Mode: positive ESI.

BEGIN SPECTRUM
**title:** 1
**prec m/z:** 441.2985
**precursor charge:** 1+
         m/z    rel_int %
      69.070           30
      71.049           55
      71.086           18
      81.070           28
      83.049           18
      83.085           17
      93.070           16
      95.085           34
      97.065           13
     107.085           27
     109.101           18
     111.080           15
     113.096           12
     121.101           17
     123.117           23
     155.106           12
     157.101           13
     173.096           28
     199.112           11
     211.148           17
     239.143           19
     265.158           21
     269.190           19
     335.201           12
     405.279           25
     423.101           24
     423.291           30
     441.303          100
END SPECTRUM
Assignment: Small ions: 157.101 C12H13+, 155.106 C9H15O2+, 123.117 C9H15+, 113.096 C7H13O+, 111.080 C7H11O+, 109.101 C8H13+, 107.085 C8H11+, 97.065 C6H9O+, 95.085 C7H11+, 93.070 C7H9+, 83.085 C6H11+, 83.049 C5H7O+, 81.070 C6H9+, 71.086 C5H11+, 71.049 C4H7O+, 69.070 C5H9+. Retention 5.4 min.

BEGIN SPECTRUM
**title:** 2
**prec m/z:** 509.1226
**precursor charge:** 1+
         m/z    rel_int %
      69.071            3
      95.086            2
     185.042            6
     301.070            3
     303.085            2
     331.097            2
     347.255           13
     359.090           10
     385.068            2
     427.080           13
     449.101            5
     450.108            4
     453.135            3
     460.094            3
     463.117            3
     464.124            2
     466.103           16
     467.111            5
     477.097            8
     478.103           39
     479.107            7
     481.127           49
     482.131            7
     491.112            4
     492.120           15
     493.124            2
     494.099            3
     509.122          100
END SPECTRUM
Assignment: Ion C30H21O8+, likely [M+H]+ of C30H20O8; structure open. Retention 5.5 min.
Peak assignments: 509.122 = C30H21O8+ precursor | 492.120 = C30H20O7+• | 491.112 = C30H19O7+ (loss of H2O) | 481.127 = C29H21O7+ (loss of CO) | 478.103 = C29H18O7+• | 477.097 = C29H17O7+ (loss of CH4O) | 467.111 = C28H19O7+ (loss of C2H2O) | 466.103 = C28H18O7+• | 463.117 = C29H19O6+ (loss of CH2O2) | 449.101 = C28H17O6+ (loss of C2H4O2) | 427.080 = C25H15O7+ (loss of C5H6O) | 359.090 = C22H15O5+ | 301.070 = C16H13O6+

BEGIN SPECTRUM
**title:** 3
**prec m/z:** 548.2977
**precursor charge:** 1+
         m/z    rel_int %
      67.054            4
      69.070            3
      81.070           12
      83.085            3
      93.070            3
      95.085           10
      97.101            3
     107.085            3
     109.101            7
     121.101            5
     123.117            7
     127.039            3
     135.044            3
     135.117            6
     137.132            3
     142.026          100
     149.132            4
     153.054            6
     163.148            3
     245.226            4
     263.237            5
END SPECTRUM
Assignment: [M+H]+ of C26H46NO9P; best candidate, uncertain: AKML D, CC1CCCC=CCCCCCCCCC(O)C(O)C2OC2C(OP(=O)(O)OCCN)CC=CC(=O)O1. Retention 5.5 min.
Peak assignments: 263.237 = C18H31O+ | 153.054 = C8H9O3+ | 149.132 = C11H17+ | 142.026 = C2H9NO4P+ | 135.117 = C10H15+ | 123.117 = C9H15+ | 109.101 = C8H13+ | 95.085 = C7H11+ | 81.070 = C6H9+ | 67.054 = C5H7+
Structure candidates for C26H46NO9P [M+H]+, most likely first: AKML D, CC1CCCC=CCCCCCCCCC(O)C(O)C2OC2C(OP(=O)(O)OCCN)CC=CC(=O)O1, p=0.67 | none of these, p=0.33

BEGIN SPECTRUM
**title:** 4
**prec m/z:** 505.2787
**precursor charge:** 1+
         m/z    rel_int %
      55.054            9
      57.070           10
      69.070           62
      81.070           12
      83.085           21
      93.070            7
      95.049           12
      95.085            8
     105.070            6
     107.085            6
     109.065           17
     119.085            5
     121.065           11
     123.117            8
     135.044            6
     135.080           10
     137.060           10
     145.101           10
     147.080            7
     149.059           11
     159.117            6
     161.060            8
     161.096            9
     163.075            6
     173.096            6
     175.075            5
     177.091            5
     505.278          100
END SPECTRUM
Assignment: Ion formula probably C28H41O8+. Retention 5.5 min.
Peak assignments: 505.278 = C28H41O8+ precursor | 177.091 = C11H13O2+ | 175.075 = C11H11O2+ | 173.096 = C12H13O+ | 163.075 = C10H11O2+ | 161.096 = C11H13O+ | 161.060 = C10H9O2+ | 159.117 = C12H15+ | 149.059 = C9H9O2+ | 147.080 = C10H11O+ | 145.101 = C11H13+ | 137.060 = C8H9O2+ | 135.080 = C9H11O+ | 135.044 = C8H7O2+ | 123.117 = C9H15+ | 121.065 = C8H9O+ | 119.085 = C9H11+ | 109.065 = C7H9O+ | 107.085 = C8H11+ | 105.070 = C8H9+ | 95.085 = C7H11+ | 95.049 = C6H7O+ | 93.070 = C7H9+ | 83.085 = C6H11+ | 81.070 = C6H9+ | 69.070 = C5H9+ | 57.070 = C4H9+ | 55.054 = C4H7+

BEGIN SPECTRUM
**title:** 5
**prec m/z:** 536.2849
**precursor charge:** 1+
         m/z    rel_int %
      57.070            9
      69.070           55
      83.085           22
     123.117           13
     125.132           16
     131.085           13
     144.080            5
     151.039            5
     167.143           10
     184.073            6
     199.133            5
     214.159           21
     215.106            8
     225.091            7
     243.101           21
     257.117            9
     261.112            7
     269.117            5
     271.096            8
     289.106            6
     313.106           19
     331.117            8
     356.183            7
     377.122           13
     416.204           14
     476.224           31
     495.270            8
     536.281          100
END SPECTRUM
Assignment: Small ions: 167.143 C11H19O+, 144.080 C10H10N+, 131.085 C10H11+, 125.132 C9H17+, 123.117 C9H15+, 83.085 C6H11+, 69.070 C5H9+, 57.070 C4H9+. Retention 5.6 min.

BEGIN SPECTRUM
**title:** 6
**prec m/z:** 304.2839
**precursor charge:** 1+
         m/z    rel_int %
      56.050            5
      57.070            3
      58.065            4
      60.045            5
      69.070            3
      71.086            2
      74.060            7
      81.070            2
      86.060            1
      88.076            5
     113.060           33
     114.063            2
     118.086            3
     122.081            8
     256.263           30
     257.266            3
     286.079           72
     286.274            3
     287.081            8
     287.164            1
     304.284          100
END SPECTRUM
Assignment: The ion is C17H38NO3+. Retention 5.6 min.

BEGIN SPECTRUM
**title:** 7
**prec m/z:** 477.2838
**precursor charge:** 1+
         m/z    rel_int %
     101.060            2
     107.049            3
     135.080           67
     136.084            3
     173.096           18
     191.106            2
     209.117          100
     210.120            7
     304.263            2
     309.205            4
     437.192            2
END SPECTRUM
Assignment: Likely CCCCOCCOCC(O)COc1ccc(C(C)(C)c2ccc(OCC(O)CO)cc2)cc1 (C27H40O7, [M+H]+). Likely class: Benzene and substituted derivatives. Retention 5.7 min.
Peak assignments: 209.117 = C12H17O3+ (piece *C(C)(C)c1ccc(OCC(O)CO)cc1) | 173.096 = C12H13O+ | 135.080 = C9H11O+
Structure candidates for C27H40O7 [M+H]+, most likely first: CCCCOCCOCC(O)COc1ccc(C(C)(C)c2ccc(OCC(O)CO)cc2)cc1, p=0.74 | none of these, p=0.26

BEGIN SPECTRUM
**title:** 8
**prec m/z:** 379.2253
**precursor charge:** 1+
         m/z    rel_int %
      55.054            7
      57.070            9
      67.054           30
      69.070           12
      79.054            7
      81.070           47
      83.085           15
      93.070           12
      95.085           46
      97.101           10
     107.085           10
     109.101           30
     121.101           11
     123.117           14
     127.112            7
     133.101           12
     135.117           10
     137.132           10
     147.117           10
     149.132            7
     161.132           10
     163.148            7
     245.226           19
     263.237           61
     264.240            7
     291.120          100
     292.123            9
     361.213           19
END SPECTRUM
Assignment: Ion formula probably C25H31O3+. A better scan would help confirm this. Retention 5.4 min.
Peak assignments: 163.148 = C12H19+ | 161.132 = C12H17+ | 149.132 = C11H17+ | 147.117 = C11H15+ | 137.132 = C10H17+ | 135.117 = C10H15+ | 133.101 = C10H13+ | 127.112 = C8H15O+ | 123.117 = C9H15+ | 109.101 = C8H13+ | 107.085 = C8H11+ | 97.101 = C7H13+ | 95.085 = C7H11+ | 93.070 = C7H9+ | 83.085 = C6H11+ | 81.070 = C6H9+ | 79.054 = C6H7+ | 69.070 = C5H9+ | 67.054 = C5H7+ | 57.070 = C4H9+ | 55.054 = C4H7+
Structure candidates for C25H32O4 [M+H-H2O]+, most likely first: Melengestrol acetate, C=C1CC2C3C=C(C)C4=CC(=O)CCC4(C)C3CCC2(C)C1(OC(C)=O)C(C)=O, p=0.19 | none of these, p=0.81

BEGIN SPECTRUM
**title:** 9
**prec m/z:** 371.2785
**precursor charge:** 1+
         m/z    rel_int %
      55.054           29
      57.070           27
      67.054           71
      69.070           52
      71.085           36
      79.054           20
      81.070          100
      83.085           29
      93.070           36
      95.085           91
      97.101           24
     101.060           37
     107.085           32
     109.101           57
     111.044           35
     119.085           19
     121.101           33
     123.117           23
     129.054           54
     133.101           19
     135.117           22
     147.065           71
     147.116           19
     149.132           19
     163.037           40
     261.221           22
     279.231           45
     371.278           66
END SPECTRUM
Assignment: Ion C21H39O5+, likely [M+H]+ of C21H38O5; structure open. Retention 5.4 min.
Peak assignments: 371.278 = C21H39O5+ precursor | 279.231 = C18H31O2+ (loss of C3H8O3) | 261.221 = C18H29O+ | 149.132 = C11H17+ | 147.116 = C11H15+ | 147.065 = C6H11O4+ | 135.117 = C10H15+ | 133.101 = C10H13+ | 129.054 = C6H9O3+ | 123.117 = C9H15+ | 119.085 = C9H11+ | 111.044 = C6H7O2+ | 109.101 = C8H13+ | 107.085 = C8H11+ | 101.060 = C5H9O2+ | 97.101 = C7H13+ | 95.085 = C7H11+ | 93.070 = C7H9+ | 83.085 = C6H11+ | 81.070 = C6H9+ | 79.054 = C6H7+ | 71.085 = C5H11+ | 69.070 = C5H9+ | 67.054 = C5H7+ | 57.070 = C4H9+ | 55.054 = C4H7+

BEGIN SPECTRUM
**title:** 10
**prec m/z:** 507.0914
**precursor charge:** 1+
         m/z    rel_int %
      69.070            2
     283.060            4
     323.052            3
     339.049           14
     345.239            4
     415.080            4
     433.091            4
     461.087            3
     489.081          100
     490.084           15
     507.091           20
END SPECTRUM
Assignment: Ion formula probably C26H19O11+. Retention 5.6 min.
Peak assignments: 507.091 = C26H19O11+ precursor | 489.081 = C26H17O10+ (loss of H2O) | 433.091 = C24H17O8+ (loss of C2H2O3) | 415.080 = C24H15O7+ (loss of C2H4O4) | 339.049 = C18H11O7+

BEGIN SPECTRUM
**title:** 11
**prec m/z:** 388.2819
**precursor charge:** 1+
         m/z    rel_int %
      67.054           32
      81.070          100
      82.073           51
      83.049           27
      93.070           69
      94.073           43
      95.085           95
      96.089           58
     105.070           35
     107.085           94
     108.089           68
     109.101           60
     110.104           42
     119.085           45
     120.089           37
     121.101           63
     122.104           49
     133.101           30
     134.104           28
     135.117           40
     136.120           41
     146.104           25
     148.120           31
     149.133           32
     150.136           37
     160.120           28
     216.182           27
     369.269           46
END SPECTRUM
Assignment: Small ions: 149.133 C11H17+, 135.117 C10H15+, 133.101 C10H13+, 119.085 C9H11+, 109.101 C8H13+, 107.085 C8H11+, 105.070 C8H9+, 95.085 C7H11+, 93.070 C7H9+, 83.049 C5H7O+, 81.070 C6H9+, 67.054 C5H7+. Retention 5.6 min.

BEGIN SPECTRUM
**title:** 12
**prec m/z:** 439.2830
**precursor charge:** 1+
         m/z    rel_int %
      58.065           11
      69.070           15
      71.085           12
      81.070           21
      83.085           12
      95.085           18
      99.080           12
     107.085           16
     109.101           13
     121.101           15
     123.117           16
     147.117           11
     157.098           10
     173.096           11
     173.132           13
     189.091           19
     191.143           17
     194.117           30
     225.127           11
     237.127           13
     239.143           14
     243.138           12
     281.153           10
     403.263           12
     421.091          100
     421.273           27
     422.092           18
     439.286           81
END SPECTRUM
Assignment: The ion is C28H39O4+. A better scan would help confirm this. Retention 5.5 min.
Peak assignments: 439.286 = C28H39O4+ precursor | 421.273 = C28H37O3+ (loss of H2O) | 403.263 = C28H35O2+ (loss of 2 H2O) | 281.153 = C19H21O2+ | 243.138 = C16H19O2+ | 239.143 = C17H19O+ | 237.127 = C17H17O+ | 225.127 = C16H17O+ | 191.143 = C13H19O+ | 189.091 = C12H13O2+ | 173.132 = C13H17+ | 173.096 = C12H13O+ | 147.117 = C11H15+ | 123.117 = C9H15+ | 109.101 = C8H13+ | 107.085 = C8H11+ | 99.080 = C6H11O+ | 95.085 = C7H11+ | 83.085 = C6H11+ | 81.070 = C6H9+ | 71.085 = C5H11+ | 69.070 = C5H9+

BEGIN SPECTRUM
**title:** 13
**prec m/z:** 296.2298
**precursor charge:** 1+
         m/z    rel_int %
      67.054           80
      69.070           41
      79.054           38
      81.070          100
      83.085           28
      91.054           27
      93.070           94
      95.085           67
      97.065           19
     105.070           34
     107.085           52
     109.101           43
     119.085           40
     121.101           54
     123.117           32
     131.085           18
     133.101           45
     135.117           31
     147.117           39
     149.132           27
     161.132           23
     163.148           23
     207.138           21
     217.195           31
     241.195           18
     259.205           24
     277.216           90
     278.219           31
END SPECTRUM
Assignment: The ion is C18H31O3+. What was isolated is the M+1 isotope of that ion. Retention 5.5 min.

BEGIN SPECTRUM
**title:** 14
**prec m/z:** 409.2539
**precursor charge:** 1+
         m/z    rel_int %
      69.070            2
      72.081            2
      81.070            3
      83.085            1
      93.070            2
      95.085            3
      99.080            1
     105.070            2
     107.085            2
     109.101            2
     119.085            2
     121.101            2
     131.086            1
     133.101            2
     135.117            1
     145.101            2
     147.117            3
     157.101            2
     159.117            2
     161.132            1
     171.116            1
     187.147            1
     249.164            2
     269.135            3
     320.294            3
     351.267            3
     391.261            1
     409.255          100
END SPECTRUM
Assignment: Small ions: 161.132 C12H17+, 159.117 C12H15+, 157.101 C12H13+, 147.117 C11H15+, 145.101 C11H13+, 135.117 C10H15+, 133.101 C10H13+, 131.086 C10H11+, 119.085 C9H11+, 109.101 C8H13+, 107.085 C8H11+, 105.070 C8H9+, 99.080 C6H11O+, 95.085 C7H11+, 93.070 C7H9+, 83.085 C6H11+, 81.070 C6H9+, 72.081 C4H10N+, 69.070 C5H9+. Retention 5.5 min.

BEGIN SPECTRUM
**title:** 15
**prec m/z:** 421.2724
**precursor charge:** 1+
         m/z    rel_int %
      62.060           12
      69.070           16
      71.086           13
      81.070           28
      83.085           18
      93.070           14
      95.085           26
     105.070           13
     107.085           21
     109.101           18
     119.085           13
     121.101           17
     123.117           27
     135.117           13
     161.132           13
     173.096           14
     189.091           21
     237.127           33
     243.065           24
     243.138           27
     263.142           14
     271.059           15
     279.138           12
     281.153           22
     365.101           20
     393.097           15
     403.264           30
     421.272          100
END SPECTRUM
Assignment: Ion formula probably C28H37O3+. Retention 5.4 min.
Peak assignments: 421.272 = C28H37O3+ precursor | 403.264 = C28H35O2+ (loss of H2O) | 281.153 = C19H21O2+ | 279.138 = C19H19O2+ | 263.142 = C19H19O+ | 243.138 = C16H19O2+ | 237.127 = C17H17O+ | 189.091 = C12H13O2+ | 173.096 = C12H13O+ | 161.132 = C12H17+ | 135.117 = C10H15+ | 123.117 = C9H15+ | 119.085 = C9H11+ | 109.101 = C8H13+ | 107.085 = C8H11+ | 105.070 = C8H9+ | 95.085 = C7H11+ | 93.070 = C7H9+ | 83.085 = C6H11+ | 81.070 = C6H9+ | 71.086 = C5H11+ | 69.070 = C5H9+

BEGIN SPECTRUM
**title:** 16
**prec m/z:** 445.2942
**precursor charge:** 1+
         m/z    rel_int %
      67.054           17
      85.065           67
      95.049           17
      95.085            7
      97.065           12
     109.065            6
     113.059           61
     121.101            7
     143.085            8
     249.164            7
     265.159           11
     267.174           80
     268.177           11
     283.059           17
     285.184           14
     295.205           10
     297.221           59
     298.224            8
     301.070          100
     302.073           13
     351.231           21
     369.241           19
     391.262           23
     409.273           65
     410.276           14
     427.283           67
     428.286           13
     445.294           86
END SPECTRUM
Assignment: Ion C27H41O5+, likely [M+H]+ of C27H40O5; structure open. Retention 5.6 min.
Peak assignments: 445.294 = C27H41O5+ precursor | 427.283 = C27H39O4+ (loss of H2O) | 409.273 = C27H37O3+ (loss of 2 H2O) | 391.262 = C27H35O2+ (loss of 3 H2O) | 369.241 = C24H33O3+ (loss of C3H8O2) | 351.231 = C24H31O2+ (loss of C3H10O3) | 297.221 = C21H29O+ | 295.205 = C21H27O+ | 285.184 = C19H25O2+ | 267.174 = C19H23O+ | 143.085 = C11H11+ | 113.059 = C6H9O2+ | 109.065 = C7H9O+ | 97.065 = C6H9O+ | 95.085 = C7H11+ | 95.049 = C6H7O+ | 85.065 = C5H9O+ | 67.054 = C5H7+

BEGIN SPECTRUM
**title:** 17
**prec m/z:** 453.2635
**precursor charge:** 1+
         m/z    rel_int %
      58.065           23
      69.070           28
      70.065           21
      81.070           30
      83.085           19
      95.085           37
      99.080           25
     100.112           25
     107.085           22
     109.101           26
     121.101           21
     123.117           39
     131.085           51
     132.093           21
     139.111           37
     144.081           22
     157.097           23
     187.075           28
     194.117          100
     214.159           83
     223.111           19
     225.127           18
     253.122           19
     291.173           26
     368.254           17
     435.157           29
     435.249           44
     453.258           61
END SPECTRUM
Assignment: Small ions: 157.097 C7H13N2O2+, 144.081 C10H10N+, 139.111 C9H15O+, 131.085 C10H11+, 123.117 C9H15+, 109.101 C8H13+, 107.085 C8H11+, 100.112 C6H14N+, 99.080 C6H11O+, 95.085 C7H11+, 83.085 C6H11+, 81.070 C6H9+, 70.065 C4H8N+, 69.070 C5H9+, 58.065 C3H8N+. Formula candidates: C21H37N6O3S+, score 0.42. Retention 5.6 min.

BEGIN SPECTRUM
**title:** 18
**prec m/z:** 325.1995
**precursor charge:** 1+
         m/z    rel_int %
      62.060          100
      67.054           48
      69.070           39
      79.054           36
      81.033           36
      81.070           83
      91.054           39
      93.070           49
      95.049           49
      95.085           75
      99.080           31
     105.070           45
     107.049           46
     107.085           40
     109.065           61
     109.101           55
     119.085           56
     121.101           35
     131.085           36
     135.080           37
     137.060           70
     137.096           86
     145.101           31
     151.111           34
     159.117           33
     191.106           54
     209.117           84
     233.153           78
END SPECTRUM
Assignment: Ion formula probably C18H29O5+. Retention 5.5 min.
Peak assignments: 233.153 = C15H21O2+ (loss of C3H8O3) | 209.117 = C12H17O3+ | 191.106 = C12H15O2+ | 159.117 = C12H15+ | 151.111 = C10H15O+ | 145.101 = C11H13+ | 137.096 = C9H13O+ | 137.060 = C8H9O2+ | 135.080 = C9H11O+ | 131.085 = C10H11+ | 119.085 = C9H11+ | 109.101 = C8H13+ | 109.065 = C7H9O+ | 107.085 = C8H11+ | 107.049 = C7H7O+ | 105.070 = C8H9+ | 99.080 = C6H11O+ | 95.085 = C7H11+ | 95.049 = C6H7O+ | 93.070 = C7H9+ | 91.054 = C7H7+ | 81.070 = C6H9+ | 81.033 = C5H5O+ | 79.054 = C6H7+ | 69.070 = C5H9+ | 67.054 = C5H7+

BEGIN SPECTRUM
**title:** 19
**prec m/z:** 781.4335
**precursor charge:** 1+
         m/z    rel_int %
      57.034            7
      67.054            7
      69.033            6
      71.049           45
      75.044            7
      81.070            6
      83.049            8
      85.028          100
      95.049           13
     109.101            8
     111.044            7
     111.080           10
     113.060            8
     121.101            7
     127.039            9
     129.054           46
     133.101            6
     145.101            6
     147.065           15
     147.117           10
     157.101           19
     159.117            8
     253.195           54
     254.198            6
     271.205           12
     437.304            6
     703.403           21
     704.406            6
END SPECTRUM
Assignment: Ion C41H65O14+, likely [M+H]+ of C41H64O14; structure open. Likely class: Steroids and steroid derivatives. Retention 5.6 min.
Peak assignments: 703.403 = C39H59O11+ (loss of C2H6O3) | 437.304 = C29H41O3+ | 271.205 = C19H27O+ | 253.195 = C19H25+ | 159.117 = C12H15+ | 157.101 = C12H13+ | 147.117 = C11H15+ | 147.065 = C6H11O4+ | 145.101 = C11H13+ | 133.101 = C10H13+ | 129.054 = C6H9O3+ | 127.039 = C6H7O3+ | 113.060 = C6H9O2+ | 111.080 = C7H11O+ | 111.044 = C6H7O2+ | 109.101 = C8H13+ | 95.049 = C6H7O+ | 85.028 = C4H5O2+ | 83.049 = C5H7O+ | 81.070 = C6H9+ | 75.044 = C3H7O2+ | 71.049 = C4H7O+ | 69.033 = C4H5O+ | 67.054 = C5H7+ | 57.034 = C3H5O+

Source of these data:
Source: Alternaria
MS platform: Q Exactive
Material: fungal culture extract
Extract: ethyl acetate
Time: 3 weeks
Method: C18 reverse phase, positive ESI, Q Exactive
Title: Chemical and Genetic Fungal Diversity
Repository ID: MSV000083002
